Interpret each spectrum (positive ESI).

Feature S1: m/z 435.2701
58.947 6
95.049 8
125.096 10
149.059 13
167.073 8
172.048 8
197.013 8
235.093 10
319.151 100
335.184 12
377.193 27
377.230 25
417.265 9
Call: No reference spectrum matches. No confident formula. Small ions: 125.096 C8H13O+, 95.049 C6H7O+. Observed at 226 s.

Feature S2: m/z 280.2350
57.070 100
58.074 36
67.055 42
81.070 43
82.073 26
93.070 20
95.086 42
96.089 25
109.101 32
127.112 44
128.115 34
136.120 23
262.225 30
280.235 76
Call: The ion is C18H31O2+. Class: Fatty Acyls. What was isolated is the M+1 isotope of that ion. Observed at 268 s.

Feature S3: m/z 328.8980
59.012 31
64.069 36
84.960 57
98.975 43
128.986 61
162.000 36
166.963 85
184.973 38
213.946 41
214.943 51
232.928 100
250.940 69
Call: Likely inorganic or metal-containing ion. Observed at 16 s.

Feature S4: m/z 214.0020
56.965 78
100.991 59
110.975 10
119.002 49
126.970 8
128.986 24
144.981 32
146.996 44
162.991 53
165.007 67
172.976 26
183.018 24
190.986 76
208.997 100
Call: Likely calcium adduct ion: CaC6H8NO5+. Observed at 264 s.

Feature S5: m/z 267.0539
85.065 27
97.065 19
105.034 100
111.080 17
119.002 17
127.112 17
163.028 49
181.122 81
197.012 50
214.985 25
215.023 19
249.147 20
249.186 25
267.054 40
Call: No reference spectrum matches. No confident formula. Small ions: 127.112 C8H15O+, 111.080 C7H11O+, 97.065 C6H9O+, 85.065 C5H9O+. Observed at 184 s.

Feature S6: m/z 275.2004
95.086 12 C7H11+
105.070 14 C8H9+
119.085 16 C9H11+
133.101 16 C10H13+
145.101 11 C11H13+
147.117 16 C11H15+
159.117 18 C12H15+
161.096 12 C11H13O+
177.127 16 C12H17O+
197.012 13
229.075 29
247.086 19
257.190 19 C18H25O+
275.201 100 precursor
Call: The ion is C18H27O2+. Observed at 236 s.

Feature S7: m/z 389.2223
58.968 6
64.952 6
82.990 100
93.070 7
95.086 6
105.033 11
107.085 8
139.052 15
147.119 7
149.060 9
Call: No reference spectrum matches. Formula candidates: C23H34O3P+ (86% of fragment height); C24H34ClO2+ (86% of fragment height). Assuming C23H34O3P+: fragments: 139.052 C4H12O3P+, 107.085 C8H11+, 95.086 C7H11+, 93.070 C7H9+, 82.990 H4O3P+. Observed at 246 s.

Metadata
Organism: Homo sapiens
MS platform: Q Exactive
Extract: ethanol-water (1:1)
Material: nasal cavity swab
Treatment: bacteriophage therapy with antibiotics
Clinical group: Staphylococcus aureus device infection
Time: day 13
Method: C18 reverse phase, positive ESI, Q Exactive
Study: Bacteriophage
Accession: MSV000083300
